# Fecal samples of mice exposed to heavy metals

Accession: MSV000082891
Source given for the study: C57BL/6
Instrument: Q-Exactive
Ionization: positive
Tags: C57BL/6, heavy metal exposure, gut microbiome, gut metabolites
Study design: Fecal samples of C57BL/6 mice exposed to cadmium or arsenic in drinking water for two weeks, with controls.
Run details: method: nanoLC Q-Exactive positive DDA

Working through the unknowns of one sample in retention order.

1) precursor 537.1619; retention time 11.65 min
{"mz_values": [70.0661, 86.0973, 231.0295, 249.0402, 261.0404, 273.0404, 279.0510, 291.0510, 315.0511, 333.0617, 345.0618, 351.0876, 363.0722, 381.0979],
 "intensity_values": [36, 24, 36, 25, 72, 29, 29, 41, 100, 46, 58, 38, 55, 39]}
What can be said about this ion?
Fragments with one fitting formula: 86.0973 C5H12N+, 70.0661 C4H8N+. Possible markers: 86.0973 (leucine or isoleucine immonium), 70.0661 (proline immonium). No confident formula. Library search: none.

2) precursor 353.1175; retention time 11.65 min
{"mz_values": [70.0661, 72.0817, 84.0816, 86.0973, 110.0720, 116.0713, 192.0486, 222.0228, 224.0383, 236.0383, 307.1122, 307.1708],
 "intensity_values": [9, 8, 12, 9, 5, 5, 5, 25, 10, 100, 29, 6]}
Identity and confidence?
Tentative composition C16H21N2O5S+. (p = 0.64).
Fragment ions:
  307.1122 = C15H19N2O3S+
  236.0383 = C11H10NO3S+
  224.0383 = C10H10NO3S+
  222.0228 = C10H8NO3S+
  192.0486 = C10H10NOS+
  116.0713 = C5H10NO2+
  86.0973 = C5H12N+
  84.0816 = C5H10N+
  72.0817 = C4H10N+
  70.0661 = C4H8N+
Chance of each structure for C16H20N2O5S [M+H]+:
  Benzylpenicilloic acid, CC1(C)SC(C(NC(=O)Cc2ccccc2)C(=O)O)NC1C(=O)O: 0.16
  not listed: 0.84

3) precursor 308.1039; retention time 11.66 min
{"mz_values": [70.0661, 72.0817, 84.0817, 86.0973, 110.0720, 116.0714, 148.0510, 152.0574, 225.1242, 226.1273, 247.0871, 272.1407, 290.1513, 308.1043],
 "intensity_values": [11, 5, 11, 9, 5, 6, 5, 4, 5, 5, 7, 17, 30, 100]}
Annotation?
Fragments with one fitting formula: 116.0714 C5H10NO2+, 110.0720 C5H8N3+, 86.0973 C5H12N+, 84.0817 C5H10N+, 72.0817 C4H10N+, 70.0661 C4H8N+. Possible markers: 110.0720 (histidine immonium), 86.0973 (leucine or isoleucine immonium), 84.0817 (lysine or pipecolate immonium). No confident formula. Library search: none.

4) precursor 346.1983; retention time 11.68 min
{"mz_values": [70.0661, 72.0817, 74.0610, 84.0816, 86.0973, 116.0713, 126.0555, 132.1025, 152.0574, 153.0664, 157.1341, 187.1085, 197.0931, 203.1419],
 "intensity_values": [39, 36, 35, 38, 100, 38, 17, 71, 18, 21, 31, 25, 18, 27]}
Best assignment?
Ion C15H28N3O6+, likely [M+H]+ of C15H27N3O6; structure open. (p = 0.76).
Fragment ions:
  203.1419 = C12H17N3+•
  197.0931 = C9H13N2O3+
  187.1085 = C8H15N2O3+
  157.1341 = C8H17N2O+
  153.0664 = C7H9N2O2+
  132.1025 = C6H14NO2+
  126.0555 = C6H8NO2+
  116.0713 = C5H10NO2+
  86.0973 = C5H12N+
  84.0816 = C5H10N+
  74.0610 = C3H8NO+
  72.0817 = C4H10N+
  70.0661 = C4H8N+

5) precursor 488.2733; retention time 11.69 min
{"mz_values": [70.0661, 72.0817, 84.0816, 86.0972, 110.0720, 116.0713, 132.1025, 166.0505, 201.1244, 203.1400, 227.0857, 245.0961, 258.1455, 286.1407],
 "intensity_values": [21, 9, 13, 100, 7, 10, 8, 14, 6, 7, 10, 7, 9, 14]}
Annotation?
Tentative composition C21H38N5O8+. The call may need more than this one scan. (p = 0.53).
Fragment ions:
  286.1407 = C12H20N3O5+
  258.1455 = C11H20N3O4+
  203.1400 = C9H19N2O3+
  201.1244 = C9H17N2O3+
  166.0505 = C8H8NO3+
  132.1025 = C6H14NO2+
  116.0713 = C5H10NO2+
  110.0720 = C5H8N3+
  86.0972 = C5H12N+
  84.0816 = C5H10N+
  72.0817 = C4H10N+
  70.0661 = C4H8N+

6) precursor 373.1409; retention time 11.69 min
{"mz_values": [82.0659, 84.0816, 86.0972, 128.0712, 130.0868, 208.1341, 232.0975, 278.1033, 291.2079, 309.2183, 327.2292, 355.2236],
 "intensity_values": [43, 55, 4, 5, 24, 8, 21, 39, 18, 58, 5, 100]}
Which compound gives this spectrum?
Fragments with one fitting formula: 130.0868 C6H12NO2+, 128.0712 C6H10NO2+, 84.0816 C5H10N+, 82.0659 C5H8N+. Possible markers: 84.0816 (lysine or pipecolate immonium). No confident formula. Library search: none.

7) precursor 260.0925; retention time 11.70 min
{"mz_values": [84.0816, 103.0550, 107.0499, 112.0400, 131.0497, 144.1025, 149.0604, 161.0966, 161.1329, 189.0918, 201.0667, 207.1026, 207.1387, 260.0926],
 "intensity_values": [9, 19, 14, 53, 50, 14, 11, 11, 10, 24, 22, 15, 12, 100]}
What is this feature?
Neutral losses: C5H7NO3 to 131.0497. Ranked ion formulas (unconfirmed): C14H14NO4+ 0.65. The first would be C14H13NO4 as [M+H]+. Under C14H14NO4+: main product ions: 189.0918 C12H13O2+, 161.0966 C11H13O+, 149.0604 C9H9O2+, 131.0497 C9H7O+, 112.0400 C5H6NO2+, 107.0499 C7H7O+, 103.0550 C8H7+. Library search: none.

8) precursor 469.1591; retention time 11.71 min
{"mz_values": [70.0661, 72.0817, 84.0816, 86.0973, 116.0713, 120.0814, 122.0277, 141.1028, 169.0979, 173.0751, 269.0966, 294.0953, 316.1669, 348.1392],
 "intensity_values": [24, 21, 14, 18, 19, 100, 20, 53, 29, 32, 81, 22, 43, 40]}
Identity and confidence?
Ion C20H29N4O5S2+, likely [M+H]+ of C20H28N4O5S2; structure open. (p = 0.83).
Fragment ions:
  348.1392 = C17H22N3O3S+
  316.1669 = C17H22N3O3+
  269.0966 = C12H17N2O3S+
  173.0751 = C7H13N2OS+
  169.0979 = C8H13N2O2+
  141.1028 = C7H13N2O+
  122.0277 = C3H8NO2S+
  120.0814 = C8H10N+
  116.0713 = C5H10NO2+
  86.0973 = C5H12N+
  84.0816 = C5H10N+
  72.0817 = C4H10N+
  70.0661 = C4H8N+
Chance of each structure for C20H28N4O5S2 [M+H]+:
  CC(C)C1NC(=O)C(N)CSSCC(C(=O)O)NC(=O)C(Cc2ccccc2)NC1=O (in silico): 0.13
  not listed: 0.87

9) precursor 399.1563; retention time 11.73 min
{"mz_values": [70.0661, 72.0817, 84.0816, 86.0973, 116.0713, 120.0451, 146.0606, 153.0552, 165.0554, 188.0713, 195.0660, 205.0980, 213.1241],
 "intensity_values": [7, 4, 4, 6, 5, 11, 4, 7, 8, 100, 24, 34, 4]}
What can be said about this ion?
Tentative composition C21H23N2O6+. (p = 0.64).
Fragment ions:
  213.1241 = C10H17N2O3+
  205.0980 = C11H13N2O2+
  195.0660 = C10H11O4+
  188.0713 = C11H10NO2+
  165.0554 = C9H9O3+
  153.0552 = C8H9O3+
  146.0606 = C9H8NO+
  120.0451 = C7H6NO+
  116.0713 = C5H10NO2+
  86.0973 = C5H12N+
  84.0816 = C5H10N+
  72.0817 = C4H10N+
  70.0661 = C4H8N+

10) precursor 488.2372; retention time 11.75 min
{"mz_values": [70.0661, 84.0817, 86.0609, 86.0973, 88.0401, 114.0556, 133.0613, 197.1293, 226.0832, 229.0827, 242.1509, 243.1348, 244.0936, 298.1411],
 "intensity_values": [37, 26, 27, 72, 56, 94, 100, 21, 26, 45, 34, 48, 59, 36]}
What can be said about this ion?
Ion C20H34N5O9+, likely [M+H]+ of C20H33N5O9; structure open. (p = 0.85).
Fragment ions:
  298.1411 = C13H20N3O5+
  244.0936 = C9H14N3O5+
  243.1348 = C11H19N2O4+
  242.1509 = C11H20N3O3+
  229.0827 = C9H13N2O5+
  226.0832 = C9H12N3O4+
  197.1293 = C10H17N2O2+
  133.0613 = C4H9N2O3+
  114.0556 = C5H8NO2+
  88.0401 = C3H6NO2+
  86.0973 = C5H12N+
  86.0609 = C4H8NO+
  84.0817 = C5H10N+
  70.0661 = C4H8N+

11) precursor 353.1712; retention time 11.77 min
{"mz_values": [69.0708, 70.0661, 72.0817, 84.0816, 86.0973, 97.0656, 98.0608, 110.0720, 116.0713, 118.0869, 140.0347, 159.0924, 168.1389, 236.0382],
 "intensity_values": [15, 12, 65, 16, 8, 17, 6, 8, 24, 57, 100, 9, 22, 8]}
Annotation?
Ion C17H25N2O6+, likely [M+H]+ of C17H24N2O6; structure open. (p = 0.80).
Fragment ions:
  168.1389 = C10H18NO+
  159.0924 = C10H11N2+
  140.0347 = C6H6NO3+
  118.0869 = C5H12NO2+
  116.0713 = C5H10NO2+
  98.0608 = C5H8NO+
  97.0656 = C6H9O+
  86.0973 = C5H12N+
  84.0816 = C5H10N+
  72.0817 = C4H10N+
  70.0661 = C4H8N+
  69.0708 = C5H9+
Chance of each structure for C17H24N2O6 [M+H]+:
  CC(C)C(C(=O)O)N(C(=O)CCCCCO)C(=O)c1cccnc1O (in silico): 0.13
  not listed: 0.87

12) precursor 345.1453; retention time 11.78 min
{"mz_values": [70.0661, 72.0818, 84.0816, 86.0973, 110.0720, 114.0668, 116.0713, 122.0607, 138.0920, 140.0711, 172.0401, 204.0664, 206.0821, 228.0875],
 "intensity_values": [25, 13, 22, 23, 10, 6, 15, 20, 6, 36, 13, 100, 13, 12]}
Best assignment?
Tentative composition C18H21N2O5+. Another ion of the same compound would help confirm this. (p = 0.84).
Fragment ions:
  228.0875 = C10H14NO5+
  206.0821 = C11H12NO3+
  204.0664 = C11H10NO3+
  172.0401 = C10H6NO2+
  140.0711 = C7H10NO2+
  138.0920 = C8H12NO+
  122.0607 = C7H8NO+
  116.0713 = C5H10NO2+
  86.0973 = C5H12N+
  84.0816 = C5H10N+
  72.0818 = C4H10N+
  70.0661 = C4H8N+

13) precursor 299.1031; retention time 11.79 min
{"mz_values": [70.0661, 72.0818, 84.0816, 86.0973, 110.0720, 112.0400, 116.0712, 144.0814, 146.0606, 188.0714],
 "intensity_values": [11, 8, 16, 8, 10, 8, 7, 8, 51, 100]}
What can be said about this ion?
Tentative composition C16H15N2O4+. Another ion of the same compound would help confirm this. (p = 0.66).
Fragment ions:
  188.0714 = C11H10NO2+
  146.0606 = C9H8NO+
  144.0814 = C10H10N+
  112.0400 = C5H6NO2+
  70.0661 = C4H8N+

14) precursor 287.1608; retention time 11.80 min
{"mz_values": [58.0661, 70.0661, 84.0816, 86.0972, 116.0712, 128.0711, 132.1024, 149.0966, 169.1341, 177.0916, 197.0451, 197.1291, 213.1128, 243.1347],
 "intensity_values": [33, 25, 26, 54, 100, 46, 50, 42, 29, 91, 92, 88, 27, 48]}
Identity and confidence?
Tentative composition C13H23N2O5+. (p = 0.56).
Fragment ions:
  243.1347 = C11H19N2O4+
  213.1128 = C11H17O4+
  197.1291 = C10H17N2O2+
  177.0916 = C11H13O2+
  169.1341 = C9H17N2O+
  149.0966 = C10H13O+
  132.1024 = C6H14NO2+
  128.0711 = C6H10NO2+
  116.0712 = C5H10NO2+
  86.0972 = C5H12N+
  84.0816 = C5H10N+
  70.0661 = C4H8N+
  58.0661 = C3H8N+

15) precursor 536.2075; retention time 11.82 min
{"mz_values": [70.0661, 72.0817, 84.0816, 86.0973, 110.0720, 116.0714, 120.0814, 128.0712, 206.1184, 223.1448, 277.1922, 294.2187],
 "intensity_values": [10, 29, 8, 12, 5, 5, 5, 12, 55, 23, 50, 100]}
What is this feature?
Ion C25H34N3O8S+, likely [M+H]+ of C25H33N3O8S; structure open. (p = 0.82).
Fragment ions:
  294.2187 = C16H28N3O2+
  277.1922 = C16H25N2O2+
  223.1448 = C12H19N2O2+
  206.1184 = C12H16NO2+
  128.0712 = C6H10NO2+
  120.0814 = C8H10N+
  116.0714 = C5H10NO2+
  110.0720 = C5H8N3+
  86.0973 = C5H12N+
  84.0816 = C5H10N+
  72.0817 = C4H10N+
  70.0661 = C4H8N+
